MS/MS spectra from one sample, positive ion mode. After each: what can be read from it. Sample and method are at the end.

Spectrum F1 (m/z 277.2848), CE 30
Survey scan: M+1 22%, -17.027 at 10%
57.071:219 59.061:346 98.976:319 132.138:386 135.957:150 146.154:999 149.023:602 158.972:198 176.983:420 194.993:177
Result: Fragments with one fitting formula: 132.138 C7H18NO+. No confident formula. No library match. RT 778 s.

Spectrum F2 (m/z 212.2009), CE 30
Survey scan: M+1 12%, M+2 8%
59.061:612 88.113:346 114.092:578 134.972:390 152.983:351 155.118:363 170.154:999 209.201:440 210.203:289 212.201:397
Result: Likely formula C13H25NO ([M+H]+, ion C13H26NO+). RT 778 s.

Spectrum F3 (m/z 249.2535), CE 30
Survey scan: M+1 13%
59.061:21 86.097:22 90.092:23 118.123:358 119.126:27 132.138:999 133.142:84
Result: Fragments with one fitting formula: 132.138 C7H18NO+, 118.123 C6H16NO+. No confident formula. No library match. RT 779 s.

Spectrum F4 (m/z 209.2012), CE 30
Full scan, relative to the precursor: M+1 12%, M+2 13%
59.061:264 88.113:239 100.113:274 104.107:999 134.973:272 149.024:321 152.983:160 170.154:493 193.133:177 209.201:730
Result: Ion formula probably C13H25N2+. The call may need more than this one scan. Much of the strong signal is not assigned to this ion. RT 779 s.

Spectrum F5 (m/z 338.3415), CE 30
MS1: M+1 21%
59.061:999 68.039:456 69.071:638[C5H9+] 83.086:740[C6H11+] 84.060:473 91.048:457 95.086:490[C7H11+] 97.102:755[C7H13+]
Result: Ion formula probably C22H44NO+. RT 779 s.

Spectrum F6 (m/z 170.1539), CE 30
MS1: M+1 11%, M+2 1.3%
71.086:543[C5H11+ (C5H9NO lost)] 72.082:517[C4H10N+ (C6H10O lost)] 83.086:202[C6H11+ (C4H9NO lost)] 84.081:226[C5H10N+ (C5H10O lost)] 86.097:601[C5H12N+ (C5H8O lost)] 100.113:539[C6H14N+ (C4H6O lost)] 110.097:342[C7H12N+ (C3H8O lost)] 123.117:552[C9H15+ (CH5NO lost)] 141.127:659[C9H17O+ (CH3N lost)] 170.154:999[C10H20NO+ (precursor)]
Result: Likely formula C10H19NO ([M+H]+, ion C10H20NO+). RT 779 s.

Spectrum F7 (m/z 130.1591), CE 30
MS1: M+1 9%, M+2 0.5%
58.066:420[C3H8N+ (C5H12 lost)] 70.066:95 72.082:643[C4H10N+ (C4H10 lost)] 86.097:988[C5H12N+ (C3H8 lost)] 88.113:373[C5H14N+ (C3H6 lost)] 90.092:999 100.112:127[C6H14N+ (C2H6 lost)] 115.136:99 127.123:334 130.159:460[C8H20N+ (precursor)]
Result: The ion is C8H20N+. Class: Organonitrogen compounds. RT 780 s.
Chance of each structure for C8H20N [M]+: diethyl-methyl-propylazanium, CCC[N+](C)(CC)CC, p=0.06 | Tetraethylammonium, CC[N+](CC)(CC)CC, p=0.04 | other, p=0.90

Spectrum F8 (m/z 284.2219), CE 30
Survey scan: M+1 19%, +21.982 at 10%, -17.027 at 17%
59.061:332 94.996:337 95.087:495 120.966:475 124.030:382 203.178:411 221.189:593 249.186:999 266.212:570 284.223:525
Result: The ion is C16H30NO3+. RT 780 s.

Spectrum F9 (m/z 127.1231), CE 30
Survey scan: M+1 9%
56.050:178[C3H6N+ (C4H9N lost)] 58.066:807[C3H8N+ (C4H7N lost)] 59.069:29 70.066:216[C4H8N+ (C3H7N lost)] 72.082:42[C4H10N+ (C3H5N lost)] 88.113:145[C5H14N+ (C2HN lost)] 99.081:38 110.097:32[C7H12N+ (NH3 lost)] 125.107:23 127.123:999[C7H15N2+ (precursor)]
Result: Likely formula C7H14N2 ([M+H]+, ion C7H15N2+). RT 781 s.

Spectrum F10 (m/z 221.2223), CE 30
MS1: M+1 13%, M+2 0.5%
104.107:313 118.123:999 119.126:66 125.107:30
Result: Fragments with one fitting formula: 118.123 C6H16NO+, 104.107 C5H14NO+. Often a marker: 104.107 (choline); isomers are possible. No confident formula. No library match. RT 781 s.

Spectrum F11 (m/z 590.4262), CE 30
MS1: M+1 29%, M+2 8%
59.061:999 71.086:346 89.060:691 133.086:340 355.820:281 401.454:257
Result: Ion formula probably C31H60NO9+. Much of the strong signal is not assigned to this ion. RT 781 s.

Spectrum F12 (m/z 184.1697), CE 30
57.071:109[C4H9+] 71.086:871[C5H11+] 84.081:245[C5H10N+] 86.097:835[C5H12N+ (C6H10O lost)] 98.097:232[C6H12N+ (C5H10O lost)] 100.113:999[C6H14N+ (C5H8O lost)] 113.108:101 124.112:416[C8H14N+ (C3H8O lost)] 125.107:137 184.170:324[C11H22NO+ (precursor)]
Result: Likely formula C11H21NO ([M+H]+, ion C11H22NO+). The spectrum may be mixed. RT 781 s.

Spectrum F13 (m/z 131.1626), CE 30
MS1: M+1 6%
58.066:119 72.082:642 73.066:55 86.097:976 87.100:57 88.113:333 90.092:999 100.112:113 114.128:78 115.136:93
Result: The ion is C8H20N+. What was isolated is the M+1 isotope of that ion. RT 782 s.

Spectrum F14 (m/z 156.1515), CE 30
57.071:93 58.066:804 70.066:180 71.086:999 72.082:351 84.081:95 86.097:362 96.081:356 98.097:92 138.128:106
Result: Fragments with one fitting formula: 98.097 C6H12N+, 96.081 C6H10N+, 86.097 C5H12N+, 84.081 C5H10N+, 72.082 C4H10N+. Often a marker: 86.097 (leucine or isoleucine immonium); isomers are possible. No confident formula. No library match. The spectrum may be mixed. RT 782 s.

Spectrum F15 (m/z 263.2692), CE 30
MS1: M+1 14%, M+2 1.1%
59.061:42[C2H7N2+] 72.082:21 86.097:26 102.128:44[C6H16N+] 118.123:27 132.138:999[C7H18NO+] 133.142:93 146.154:159[C8H20NO+]
Result: Likely formula C7H17NO ([2M+H]+, ion C14H35N2O2+). Class: Organonitrogen compounds. This ion alone may not settle the call. RT 783 s.

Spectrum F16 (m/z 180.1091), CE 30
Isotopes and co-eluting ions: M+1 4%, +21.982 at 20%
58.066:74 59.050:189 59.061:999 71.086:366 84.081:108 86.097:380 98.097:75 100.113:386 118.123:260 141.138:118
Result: No confident formula. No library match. RT 783 s.

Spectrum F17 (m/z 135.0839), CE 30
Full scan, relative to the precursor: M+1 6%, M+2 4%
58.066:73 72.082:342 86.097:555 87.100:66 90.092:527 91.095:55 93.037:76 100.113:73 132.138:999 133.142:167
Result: No confident formula. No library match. RT 783 s.

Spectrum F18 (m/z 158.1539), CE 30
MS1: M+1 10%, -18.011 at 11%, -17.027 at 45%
58.066:306[C3H8N+] 70.066:114[C4H8N+ (C5H12O lost)] 71.086:382[C5H11+ (C4H9NO lost)] 72.082:155[C4H10N+ (C5H10O lost)] 86.097:133[C5H12N+ (C4H8O lost)] 96.081:271[C6H10N+ (C3H10O lost)] 100.113:57[C6H14N+ (C3H6O lost)] 155.154:999 156.138:92 156.158:264
Result: Likely formula C9H19NO ([M+H]+, ion C9H20NO+). RT 783 s.

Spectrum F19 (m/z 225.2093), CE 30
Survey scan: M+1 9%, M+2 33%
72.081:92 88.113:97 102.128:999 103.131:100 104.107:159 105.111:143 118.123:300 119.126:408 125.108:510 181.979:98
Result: Fragments with one fitting formula: 125.108 C7H13N2+, 102.128 C6H16N+, 88.113 C5H14N+, 72.081 C4H10N+. No confident formula. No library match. RT 783 s.

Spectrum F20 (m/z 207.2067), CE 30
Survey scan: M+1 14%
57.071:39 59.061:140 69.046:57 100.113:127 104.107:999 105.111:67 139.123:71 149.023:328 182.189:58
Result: Possibly a dimer of the ion at 104.107. Fragments with one fitting formula: 104.107 C5H14NO+. Often a marker: 104.107 (choline); isomers are possible. No confident formula. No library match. RT 783 s.

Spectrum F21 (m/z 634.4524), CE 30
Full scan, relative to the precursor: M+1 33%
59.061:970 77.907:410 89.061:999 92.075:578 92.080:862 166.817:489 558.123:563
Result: [M+NH4]+ of C33H60O10; best candidate, uncertain: Nonoxynol-9, CCCCCCCCCc1ccc(OCCOCCOCCOCCOCCOCCOCCOCCOCCO)cc1. Much of the strong signal is not assigned to this ion. RT 784 s.

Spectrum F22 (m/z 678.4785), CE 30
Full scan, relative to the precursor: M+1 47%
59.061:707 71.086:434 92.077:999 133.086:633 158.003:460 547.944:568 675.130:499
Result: Ion formula probably C35H68NO11+. This scan alone may not settle the call. Much of the strong signal is not assigned to this ion. RT 784 s.

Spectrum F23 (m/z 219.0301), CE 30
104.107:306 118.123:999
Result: No confident formula. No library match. The spectrum may be mixed. RT 785 s.

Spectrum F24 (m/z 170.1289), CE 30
71.086:833[C5H11+ (C3H5N3O lost)] 72.082:853[C4H10N+ (C4H6N2O lost)] 83.086:303[C6H11+ (C2H5N3O lost)] 84.081:422[C5H10N+ (C3H6N2O lost)] 86.097:974[C5H12N+ (C3H4N2O lost)] 100.113:862[C6H14N+ (C2H2N2O lost)] 110.097:542[C7H12N+ (CH4N2O lost)] 111.092:312[C6H11N2+ (C2H5NO lost)] 123.117:902 141.127:999
Result: Ion formula probably C8H16N3O+. The spectrum may be mixed. RT 785 s.

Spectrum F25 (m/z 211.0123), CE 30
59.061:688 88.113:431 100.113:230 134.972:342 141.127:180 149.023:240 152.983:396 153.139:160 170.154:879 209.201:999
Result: No confident formula. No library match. The spectrum may be mixed. RT 785 s.

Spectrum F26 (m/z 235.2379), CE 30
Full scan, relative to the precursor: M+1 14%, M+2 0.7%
76.076:23 118.123:999[C6H16NO+] 119.126:69 132.138:104[C7H18NO+]
Result: Ion formula probably C12H31N2O2+. The call may need more than this one scan. RT 786 s.

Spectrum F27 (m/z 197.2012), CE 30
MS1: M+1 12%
71.086:222[C5H11+] 83.086:29[C6H11+] 98.097:128[C6H12N+ (C6H13N lost)] 100.113:192[C6H14N+ (C6H11N lost)] 127.123:98[C7H15N2+ (C5H10 lost)] 138.128:38[C9H16N+ (C3H9N lost)] 155.154:51 175.985:36 176.983:57 197.201:999[C12H25N2+ (precursor)]
Result: Likely formula C12H24N2 ([M+H]+, ion C12H25N2+). RT 786 s.

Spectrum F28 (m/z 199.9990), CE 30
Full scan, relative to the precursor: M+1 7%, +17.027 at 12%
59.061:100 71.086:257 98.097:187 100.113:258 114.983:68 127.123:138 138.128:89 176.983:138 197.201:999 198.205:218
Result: No confident formula. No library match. RT 786 s.

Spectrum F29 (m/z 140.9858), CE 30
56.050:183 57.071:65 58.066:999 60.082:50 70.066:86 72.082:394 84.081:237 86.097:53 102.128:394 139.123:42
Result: No confident formula. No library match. The spectrum may be mixed. RT 787 s.

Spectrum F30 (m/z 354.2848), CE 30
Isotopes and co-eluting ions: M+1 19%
59.050:140[C3H7O+] 59.061:125 75.924:92 103.076:999[C5H11O2+]
Result: Ion formula probably C17H40NO6+. RT 788 s.

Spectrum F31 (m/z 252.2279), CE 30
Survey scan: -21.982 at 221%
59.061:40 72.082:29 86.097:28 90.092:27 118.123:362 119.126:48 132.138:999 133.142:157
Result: Fragments with one fitting formula: 132.138 C7H18NO+, 118.123 C6H16NO+. No confident formula. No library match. RT 788 s.

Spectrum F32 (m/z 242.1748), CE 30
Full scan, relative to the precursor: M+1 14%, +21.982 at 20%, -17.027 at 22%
59.050:118[C3H7O+] 59.061:252 102.128:999 103.076:205[C5H11O2+] 139.968:127 158.973:134 176.983:165 178.959:108 207.137:149 224.166:100[C13H22NO2+ (H2O lost)]
Result: Ion formula probably C13H24NO3+. The call may need more than this one scan. RT 788 s.

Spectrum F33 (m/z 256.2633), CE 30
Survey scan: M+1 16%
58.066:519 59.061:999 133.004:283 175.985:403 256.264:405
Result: Ion formula probably C16H34NO+. This scan alone may not settle the call. Much of the strong signal is not assigned to this ion. RT 788 s.

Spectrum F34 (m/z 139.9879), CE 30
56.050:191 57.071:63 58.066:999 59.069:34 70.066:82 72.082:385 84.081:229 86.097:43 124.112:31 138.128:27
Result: No confident formula. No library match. The spectrum may be mixed. RT 788 s.

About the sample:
Source: Homo sapiens
Mass spectrometer: Thermo Q Exactive Orbitrap
Study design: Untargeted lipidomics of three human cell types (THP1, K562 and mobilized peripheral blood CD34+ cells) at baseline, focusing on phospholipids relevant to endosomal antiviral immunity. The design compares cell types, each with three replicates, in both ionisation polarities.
Material: cultured cells
Genotype: IFITM3 overexpression
Strain: K562
Run details: group: K562 Oe-IFITM3; chromatography: Reversed phase; ACQUITY UPLC HSS T3 (150 x 2.1mm,1.8um)
Dataset: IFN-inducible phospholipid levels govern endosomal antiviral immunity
